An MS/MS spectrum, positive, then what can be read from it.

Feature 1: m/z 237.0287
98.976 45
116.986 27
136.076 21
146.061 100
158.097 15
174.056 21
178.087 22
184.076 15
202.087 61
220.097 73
Probably not a sample metabolite as such: calcium adduct ion, CaC7H12NO4Na+. (p = 0.53). Observed at 232 s.

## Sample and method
Sample origin: Rahnella aquatilis
Acquired on: Q Exactive
Preparation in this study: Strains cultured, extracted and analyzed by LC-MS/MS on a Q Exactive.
Strain: DSM 4594
Dataset: Tiny Earth JGI strains Batch 1
Keywords: Tiny Earth, JGI, Antibiotic Discovery
